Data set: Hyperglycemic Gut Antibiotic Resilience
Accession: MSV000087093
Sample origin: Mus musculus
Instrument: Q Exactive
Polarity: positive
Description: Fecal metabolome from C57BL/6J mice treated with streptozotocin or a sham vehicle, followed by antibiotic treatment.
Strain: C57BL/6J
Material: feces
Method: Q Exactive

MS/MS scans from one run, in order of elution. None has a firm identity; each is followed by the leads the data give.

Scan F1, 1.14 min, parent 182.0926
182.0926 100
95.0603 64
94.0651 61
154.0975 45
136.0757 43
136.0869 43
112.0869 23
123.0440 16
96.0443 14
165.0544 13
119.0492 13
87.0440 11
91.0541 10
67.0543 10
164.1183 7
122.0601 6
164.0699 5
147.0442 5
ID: Likely formula C8H11N3O2 ([M+H]+, ion C8H12N3O2+).
Ranked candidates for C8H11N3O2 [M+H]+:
  11% CC(=O)C(=O)NCCc1cnc[nH]1 (in silico)
  89% none of these
Fragment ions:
  67.0543 C5H7+ loss of C3H5N3O2
  87.0440 C4H7O2+ loss of C4H5N3
  91.0541 C7H7+ loss of CH5N3O2
  94.0651 C6H8N+ loss of C2H4N2O2
  95.0603 C5H7N2+ loss of C3H5NO2
  96.0443 C5H6NO+ loss of C3H6N2O
  112.0869 C5H10N3+ loss of C3H2O2
  122.0601 C7H8NO+ loss of CH4N2O
  123.0440 C7H7O2+ loss of CH5N3
  136.0869 C7H10N3+ loss of CH2O2
  154.0975 C7H12N3O+ loss of CO
  182.0926 C8H12N3O2+ (precursor)

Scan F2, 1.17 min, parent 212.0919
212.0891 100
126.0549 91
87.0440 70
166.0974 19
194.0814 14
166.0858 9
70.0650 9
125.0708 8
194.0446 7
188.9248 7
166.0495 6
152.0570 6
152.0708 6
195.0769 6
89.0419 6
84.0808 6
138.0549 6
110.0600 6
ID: Formula candidates: C10H14NO4+, score 0.89. Top candidate: [M+H]+ of C10H13NO4. Assuming C10H14NO4+: main product ions: 194.0814 C10H12NO3+, 166.0858 C9H12NO2+, 166.0495 C8H8NO3+, 152.0708 C8H10NO2+, 138.0549 C7H8NO2+, 126.0549 C6H8NO2+, 110.0600 C6H8NO+, 87.0440 C4H7O2+, 84.0808 C5H10N+, 70.0650 C4H8N+. Neutral losses: H2O to 194.0814, CH2O2 to 166.0858.

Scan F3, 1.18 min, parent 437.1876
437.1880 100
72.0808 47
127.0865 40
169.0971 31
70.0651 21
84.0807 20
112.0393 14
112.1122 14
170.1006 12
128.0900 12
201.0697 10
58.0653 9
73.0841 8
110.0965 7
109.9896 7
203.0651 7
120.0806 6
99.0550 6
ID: Formula candidates: C18H34N2O6PS+, score 0.14. Small ions: 169.0971 C8H13N2O2+, 127.0865 C6H11N2O+, 120.0806 C8H10N+, 112.1122 C7H14N+, 112.0393 C5H6NO2+, 110.0965 C7H12N+, 99.0550 C4H7N2O+, 84.0807 C5H10N+, 72.0808 C4H10N+, 70.0651 C4H8N+, 58.0653 C3H8N+. Commonly read as 84.0807 (lysine or pipecolate immonium), 70.0651 (proline immonium), though other structures fit.

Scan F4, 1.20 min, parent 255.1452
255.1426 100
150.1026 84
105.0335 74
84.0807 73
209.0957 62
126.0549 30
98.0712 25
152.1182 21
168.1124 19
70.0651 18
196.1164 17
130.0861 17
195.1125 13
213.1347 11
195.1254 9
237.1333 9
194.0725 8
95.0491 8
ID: Formula candidates: C11H19N4O3+, score 0.79. Top candidate: [M+H]+ of C11H18N4O3. Assuming C11H19N4O3+: fragment formulas: 213.1347 C9H17N4O2+, 195.1125 C10H15N2O2+, 168.1124 C8H14N3O+, 152.1182 C8H14N3+, 150.1026 C8H12N3+, 130.0861 C6H12NO2+, 126.0549 C6H8NO2+, 105.0335 C7H5O+, 98.0712 C4H8N3+, 95.0491 C6H7O+, 84.0807 C5H10N+, 70.0651 C4H8N+. Neutral losses: H2O to 237.1333, C2H2O to 213.1347.

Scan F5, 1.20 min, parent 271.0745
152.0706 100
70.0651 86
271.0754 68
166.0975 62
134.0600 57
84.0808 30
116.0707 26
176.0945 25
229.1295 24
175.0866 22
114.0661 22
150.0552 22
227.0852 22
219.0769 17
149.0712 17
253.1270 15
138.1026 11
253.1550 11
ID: Likely formula C11H14N2O4S ([M+H]+, ion C11H15N2O4S+). A better scan would help confirm this.
Ranked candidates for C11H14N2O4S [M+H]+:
  44% Cc1ncc(CO)c(C2NC(C(=O)O)CS2)c1O
  5% Cc1ncc(CO)c(C=NC(CS)C(=O)O)c1O (in silico)
  51% none of these
Fragment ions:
  70.0651 C4H8N+
  84.0808 C5H10N+ loss of C6H5NO4S
  116.0707 C5H10NO2+ loss of C6H5NO2S
  134.0600 C8H8NO+ loss of C3H7NO3S
  149.0712 C8H9N2O+ loss of C3H6O3S
  150.0552 C8H8NO2+ loss of C3H7NO2S
  152.0706 C8H10NO2+ loss of C3H5NO2S
  175.0866 C10H11N2O+ loss of CH4O3S
  176.0945 C10H12N2O+•
  219.0769 C11H11N2O3+ loss of H4OS
  227.0852 C10H15N2O2S+ loss of CO2
  271.0754 C11H15N2O4S+ (precursor)

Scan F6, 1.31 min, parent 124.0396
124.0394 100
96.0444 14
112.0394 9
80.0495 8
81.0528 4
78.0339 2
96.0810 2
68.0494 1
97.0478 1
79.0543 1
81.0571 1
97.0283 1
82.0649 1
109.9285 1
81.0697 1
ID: Likely formula C6H5NO2 ([M+H]+, ion C6H6NO2+).
Fragment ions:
  68.0494 C4H6N+ loss of C2O2
  78.0339 C5H4N+ loss of CH2O2
  80.0495 C5H6N+ loss of CO2
  96.0444 C5H6NO+ loss of CO
  97.0283 C5H5O2+ loss of HCN
  124.0394 C6H6NO2+ (precursor)

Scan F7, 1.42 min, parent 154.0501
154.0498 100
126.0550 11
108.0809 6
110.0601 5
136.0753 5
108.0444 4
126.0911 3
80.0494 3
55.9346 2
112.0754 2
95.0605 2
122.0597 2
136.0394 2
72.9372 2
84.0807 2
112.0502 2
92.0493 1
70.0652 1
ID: Likely formula C7H7NO3 ([M+H]+, ion C7H8NO3+).
Fragment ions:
  70.0652 C4H8N+ loss of C3O3
  80.0494 C5H6N+ loss of C2H2O3
  92.0493 C6H6N+ loss of CH2O3
  108.0444 C6H6NO+ loss of CH2O2
  110.0601 C6H8NO+ loss of CO2
  126.0550 C6H8NO2+ loss of CO
  136.0394 C7H6NO2+ loss of H2O
  154.0498 C7H8NO3+ (precursor)

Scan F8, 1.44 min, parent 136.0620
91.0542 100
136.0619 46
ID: Composition C5H6N5+; not identified further. Some main peaks are unassigned, so the spectrum may be mixed.

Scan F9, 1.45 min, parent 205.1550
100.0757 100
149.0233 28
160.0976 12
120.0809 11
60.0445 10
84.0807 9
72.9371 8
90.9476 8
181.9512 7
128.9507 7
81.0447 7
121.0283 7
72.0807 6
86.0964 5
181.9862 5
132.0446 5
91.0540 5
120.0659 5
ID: Tentative composition C9H21N2O3+.
Fragment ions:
  60.0445 C2H6NO+ loss of C7H15NO2
  72.0807 C4H10N+ loss of C5H11NO3
  81.0447 C4H5N2+ loss of C5H16O3
  84.0807 C5H10N+ loss of C4H11NO3
  86.0964 C5H12N+ loss of C4H9NO3
  91.0540 C7H7+ loss of C2H14N2O3
  100.0757 C5H10NO+ loss of C4H11NO2
  120.0659 C4H10NO3+ loss of C5H11N
  120.0809 C8H10N+ loss of CH11NO3
  160.0976 C7H14NO3+ loss of C2H7N

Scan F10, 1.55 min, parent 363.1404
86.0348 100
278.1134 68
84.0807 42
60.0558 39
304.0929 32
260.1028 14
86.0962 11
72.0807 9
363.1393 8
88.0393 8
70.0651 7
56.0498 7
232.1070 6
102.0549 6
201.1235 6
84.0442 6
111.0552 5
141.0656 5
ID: Small ions: 141.0656 C6H9N2O2+, 111.0552 C5H7N2O+, 102.0549 C4H8NO2+, 88.0393 C3H6NO2+, 86.0962 C5H12N+, 84.0807 C5H10N+, 84.0442 C4H6NO+, 72.0807 C4H10N+, 70.0651 C4H8N+, 56.0498 C3H6N+. Commonly read as 84.0807 (lysine or pipecolate immonium), though other structures fit.

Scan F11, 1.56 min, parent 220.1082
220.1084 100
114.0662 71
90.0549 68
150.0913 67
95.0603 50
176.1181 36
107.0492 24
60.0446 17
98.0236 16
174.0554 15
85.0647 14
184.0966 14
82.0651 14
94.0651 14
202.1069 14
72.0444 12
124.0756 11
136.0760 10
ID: Tentative composition C11H14N3O2+.
Ranked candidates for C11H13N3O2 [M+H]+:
  25% CN1C(N)=NC(=O)C1Cc1ccc(O)cc1
  75% none of these
Fragment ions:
  60.0446 C2H6NO+ loss of C9H8N2O
  72.0444 C3H6NO+ loss of C8H8N2O
  82.0651 C5H8N+ loss of C6H6N2O2
  85.0647 C5H9O+ loss of C6H5N3O
  90.0549 C3H8NO2+ loss of C8H6N2
  94.0651 C6H8N+ loss of C5H6N2O2
  95.0603 C5H7N2+ loss of C6H7NO2
  98.0236 C4H4NO2+ loss of C7H10N2
  107.0492 C7H7O+ loss of C4H7N3O
  114.0662 C4H8N3O+ loss of C7H6O
  124.0756 C7H10NO+ loss of C4H4N2O
  136.0760 C8H10NO+ loss of C3H4N2O
  150.0913 C9H12NO+ loss of C2H2N2O
  174.0554 C10H8NO2+ loss of CH6N2
  176.1181 C10H14N3+ loss of CO2
  220.1084 C11H14N3O2+ (precursor)

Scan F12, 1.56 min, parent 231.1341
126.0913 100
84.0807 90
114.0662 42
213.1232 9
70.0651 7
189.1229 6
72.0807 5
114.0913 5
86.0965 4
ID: Likely N,N'-Diacetyl-lysine, CC(=O)NCCCCC(NC(C)=O)C(=O)O (C10H18N2O4, [M+H]+).
Ranked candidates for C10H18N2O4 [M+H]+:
  77% N,N'-Diacetyl-lysine, CC(=O)NCCCCC(NC(C)=O)C(=O)O
  23% none of these
Fragment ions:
  70.0651 C4H8N+ loss of C6H11NO4
  72.0807 C4H10N+ loss of C6H9NO4
  84.0807 C5H10N+ loss of C5H9NO4
  86.0965 C5H12N+ loss of C5H7NO4
  114.0913 C6H12NO+ loss of C4H7NO3
  126.0913 C7H12NO+ loss of C3H7NO3
  189.1229 C8H17N2O3+ loss of C2H2O
  213.1232 C10H17N2O3+ loss of H2O

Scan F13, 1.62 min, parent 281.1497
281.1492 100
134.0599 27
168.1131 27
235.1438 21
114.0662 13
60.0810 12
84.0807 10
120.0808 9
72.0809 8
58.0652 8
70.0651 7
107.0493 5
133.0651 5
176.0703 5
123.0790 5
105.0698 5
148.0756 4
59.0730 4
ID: Tentatively C[N+](C)(C)CC(=O)NC(Cc1ccc(O)cc1)C(=O)O (C14H21N2O4, [M]+).
Ranked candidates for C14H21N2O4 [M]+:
  66% C[N+](C)(C)CC(=O)NC(Cc1ccc(O)cc1)C(=O)O
  34% none of these
Fragment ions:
  58.0652 C3H8N+
  60.0810 C3H10N+
  70.0651 C4H8N+
  72.0809 C4H10N+
  84.0807 C5H10N+ loss of C9H11NO4
  105.0698 C8H9+ loss of C6H12N2O4
  107.0493 C7H7O+ loss of C7H14N2O3
  120.0808 C8H10N+ loss of C6H11NO4
  133.0651 C9H9O+ loss of C5H12N2O3
  134.0599 C8H8NO+ loss of C6H13NO3
  148.0756 C9H10NO+ loss of C5H11NO3
  176.0703 C10H10NO2+ loss of C4H11NO2
  235.1438 C13H19N2O2+ loss of CH2O2
  281.1492 C14H21N2O4+ (precursor)

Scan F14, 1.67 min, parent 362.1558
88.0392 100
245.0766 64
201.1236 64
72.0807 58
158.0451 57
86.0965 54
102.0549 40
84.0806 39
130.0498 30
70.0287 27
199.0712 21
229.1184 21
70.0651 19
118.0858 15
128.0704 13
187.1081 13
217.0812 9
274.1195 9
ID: Tentatively Asp-Glu-Val, CC(C)C(NC(=O)C(CCC(=O)O)NC(=O)C(N)CC(=O)O)C(=O)O or a related isomer (C14H23N3O8, [M+H]+). A better scan would help confirm this.
Ranked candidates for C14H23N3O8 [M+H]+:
  36% Asp-Glu-Val, CC(C)C(NC(=O)C(CCC(=O)O)NC(=O)C(N)CC(=O)O)C(=O)O
  64% none of these
Fragment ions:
  70.0287 C3H4NO+
  70.0651 C4H8N+
  72.0807 C4H10N+
  84.0806 C5H10N+
  86.0965 C5H12N+
  88.0392 C3H6NO2+
  102.0549 C4H8NO2+
  118.0858 C5H12NO2+
  128.0704 C6H10NO2+
  130.0498 C5H8NO3+
  158.0451 C6H8NO4+
  187.1081 C8H15N2O3+ loss of C6H9NO5
  199.0712 C8H11N2O4+ loss of C6H13NO4
  201.1236 C9H17N2O3+ loss of C5H7NO5
  217.0812 C8H13N2O5+ loss of C6H11NO3
  229.1184 C10H17N2O4+ loss of C4H7NO4
  245.0766 C9H13N2O6+ loss of C5H11NO2

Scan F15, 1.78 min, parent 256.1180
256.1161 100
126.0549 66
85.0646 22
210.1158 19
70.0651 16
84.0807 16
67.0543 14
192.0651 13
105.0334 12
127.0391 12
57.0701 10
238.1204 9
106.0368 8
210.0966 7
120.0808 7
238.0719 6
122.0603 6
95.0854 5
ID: Formula candidates: C12H18NO5+, score 0.81. Top candidate: [M+H]+ of C12H17NO5. Assuming C12H18NO5+: main product ions: 192.0651 C10H10NO3+, 127.0391 C6H7O3+, 126.0549 C6H8NO2+, 122.0603 C7H8NO+, 120.0808 C8H10N+, 105.0334 C7H5O+, 95.0854 C7H11+, 85.0646 C5H9O+, 84.0807 C5H10N+, 70.0651 C4H8N+, 67.0543 C5H7+, 57.0701 C4H9+.

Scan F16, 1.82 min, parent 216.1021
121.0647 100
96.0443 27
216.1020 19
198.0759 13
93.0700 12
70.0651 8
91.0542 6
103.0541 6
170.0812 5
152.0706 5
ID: Likely formula C13H13NO2 ([M+H]+, ion C13H14NO2+).
Ranked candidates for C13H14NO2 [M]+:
  19% Oc1ccc(CC[n+]2cccc(O)c2)cc1 (in silico)
  81% none of these
Fragment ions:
  70.0651 C4H8N+ loss of C9H6O2
  91.0542 C7H7+ loss of C6H7NO2
  93.0700 C7H9+ loss of C6H5NO2
  96.0443 C5H6NO+ loss of C8H8O
  103.0541 C8H7+ loss of C5H7NO2
  121.0647 C8H9O+ loss of C5H5NO
  152.0706 C8H10NO2+ loss of C5H4
  216.1020 C13H14NO2+ (precursor)

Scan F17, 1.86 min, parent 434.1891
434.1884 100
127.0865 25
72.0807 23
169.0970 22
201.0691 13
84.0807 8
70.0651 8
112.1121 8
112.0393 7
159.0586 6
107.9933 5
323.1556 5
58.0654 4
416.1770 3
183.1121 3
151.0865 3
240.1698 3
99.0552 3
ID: Likely formula C17H31N5O4S2 ([M+H]+, ion C17H32N5O4S2+).
Fragment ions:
  58.0654 C3H8N+
  70.0651 C4H8N+
  72.0807 C4H10N+
  84.0807 C5H10N+
  99.0552 C4H7N2O+
  107.9933 C2H6NS2+
  112.0393 C5H6NO2+
  112.1121 C7H14N+
  127.0865 C6H11N2O+
  151.0865 C8H11N2O+
  159.0586 C6H11N2OS+
  169.0970 C8H13N2O2+
  183.1121 C9H15N2O2+
  240.1698 C12H22N3O2+ loss of C5H10N2O2S2
  323.1556 C12H27N4O2S2+ loss of C5H5NO2
  416.1770 C17H30N5O3S2+ loss of H2O
  434.1884 C17H32N5O4S2+ (precursor)

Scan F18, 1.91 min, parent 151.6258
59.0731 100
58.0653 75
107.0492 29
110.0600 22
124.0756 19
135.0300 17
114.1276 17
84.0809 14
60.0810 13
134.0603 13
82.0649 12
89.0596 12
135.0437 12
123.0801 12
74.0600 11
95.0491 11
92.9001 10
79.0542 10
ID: Unassigned.

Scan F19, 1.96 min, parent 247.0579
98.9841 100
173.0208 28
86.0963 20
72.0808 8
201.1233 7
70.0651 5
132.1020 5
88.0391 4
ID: Small ions: 86.0963 C5H12N+, 72.0808 C4H10N+, 70.0651 C4H8N+. Commonly read as 86.0963 (leucine or isoleucine immonium), though other structures fit.

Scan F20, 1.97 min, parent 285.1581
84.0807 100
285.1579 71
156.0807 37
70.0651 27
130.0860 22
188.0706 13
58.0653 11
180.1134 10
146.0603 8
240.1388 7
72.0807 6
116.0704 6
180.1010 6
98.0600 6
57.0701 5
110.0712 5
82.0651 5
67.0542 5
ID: Small ions: 156.0807 C11H10N+, 130.0860 C6H12NO2+, 116.0704 C5H10NO2+, 110.0712 C5H8N3+, 98.0600 C5H8NO+, 84.0807 C5H10N+, 72.0807 C4H10N+, 70.0651 C4H8N+, 58.0653 C3H8N+, 57.0701 C4H9+. Commonly read as 84.0807 (lysine or pipecolate immonium), 70.0651 (proline immonium), though other structures fit.

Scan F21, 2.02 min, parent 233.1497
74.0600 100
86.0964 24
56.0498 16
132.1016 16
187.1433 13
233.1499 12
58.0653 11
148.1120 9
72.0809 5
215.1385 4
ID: Likely formula C10H20N2O4 ([M+H]+, ion C10H21N2O4+).
Ranked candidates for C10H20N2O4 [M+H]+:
  30% Threonylleucine, CC(C)CC(NC(=O)C(N)C(C)O)C(=O)O
  10% Thr-Ile, CCC(C)C(NC(=O)C(N)C(C)O)C(=O)O
  60% none of these
Fragment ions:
  56.0498 C3H6N+ loss of C7H15NO4
  58.0653 C3H8N+ loss of C7H13NO4
  72.0809 C4H10N+ loss of C6H11NO4
  74.0600 C3H8NO+ loss of C7H13NO3
  86.0964 C5H12N+ loss of C5H9NO4
  132.1016 C6H14NO2+ loss of C4H7NO2
  187.1433 C9H19N2O2+ loss of CH2O2
  215.1385 C10H19N2O3+ loss of H2O
  233.1499 C10H21N2O4+ (precursor)

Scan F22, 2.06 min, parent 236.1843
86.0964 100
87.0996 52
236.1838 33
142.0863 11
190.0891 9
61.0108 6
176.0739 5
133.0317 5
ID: Small ions: 86.0964 C5H12N+. Commonly read as 86.0964 (leucine or isoleucine immonium), though other structures fit.

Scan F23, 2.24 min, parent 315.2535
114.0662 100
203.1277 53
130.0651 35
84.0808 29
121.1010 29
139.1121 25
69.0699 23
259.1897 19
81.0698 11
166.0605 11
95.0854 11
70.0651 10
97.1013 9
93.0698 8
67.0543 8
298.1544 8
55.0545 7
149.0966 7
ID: Neutral losses: C4H8 to 259.1897. Small ions: 139.1121 C9H15O+, 130.0651 C9H8N+, 114.0662 C4H8N3O+, 97.1013 C7H13+, 95.0854 C7H11+, 93.0698 C7H9+, 84.0808 C5H10N+, 81.0698 C6H9+, 70.0651 C4H8N+, 69.0699 C5H9+, 67.0543 C5H7+, 55.0545 C4H7+. Commonly read as 130.0651 (indole methylene), 84.0808 (lysine or pipecolate immonium), though other structures fit.

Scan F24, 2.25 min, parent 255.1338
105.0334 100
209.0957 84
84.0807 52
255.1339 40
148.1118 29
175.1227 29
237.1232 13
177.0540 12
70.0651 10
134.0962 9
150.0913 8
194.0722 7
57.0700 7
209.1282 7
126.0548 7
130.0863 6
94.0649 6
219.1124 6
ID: Likely formula C12H18N2O4 ([M+H]+, ion C12H19N2O4+).
Fragment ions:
  57.0700 C4H9+ loss of C8H10N2O4
  70.0651 C4H8N+ loss of C8H11NO4
  84.0807 C5H10N+ loss of C7H9NO4
  94.0649 C6H8N+ loss of C6H11NO4
  105.0334 C7H5O+ loss of C5H14N2O3
  126.0548 C6H8NO2+ loss of C6H11NO2
  130.0863 C6H12NO2+ loss of C6H7NO2
  134.0962 C9H12N+ loss of C3H7NO4
  148.1118 C10H14N+ loss of C2H5NO4
  150.0913 C9H12NO+ loss of C3H7NO3
  175.1227 C11H15N2+ loss of CH4O4
  177.0540 C10H9O3+ loss of C2H10N2O
  209.1282 C11H17N2O2+ loss of CH2O2
  219.1124 C12H15N2O2+ loss of 2 H2O
  237.1232 C12H17N2O3+ loss of H2O
  255.1339 C12H19N2O4+ (precursor)

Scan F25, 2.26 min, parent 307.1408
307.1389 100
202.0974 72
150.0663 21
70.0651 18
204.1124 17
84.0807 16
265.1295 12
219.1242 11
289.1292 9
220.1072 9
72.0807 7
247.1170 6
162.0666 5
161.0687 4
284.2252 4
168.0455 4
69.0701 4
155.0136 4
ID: Formula candidates: C14H19N4O4+, score 0.73. Top candidate: [M+H]+ of C14H18N4O4. Assuming C14H19N4O4+: main product ions: 289.1292 C14H17N4O3+, 265.1295 C12H17N4O3+, 220.1072 C11H14N3O2+, 219.1242 C11H15N4O+, 204.1124 C11H14N3O+, 202.0974 C11H12N3O+, 162.0666 C8H8N3O+, 150.0663 C7H8N3O+, 84.0807 C5H10N+, 72.0807 C4H10N+, 70.0651 C4H8N+, 69.0701 C5H9+. Neutral losses: H2O to 289.1292, C2H2O to 265.1295.
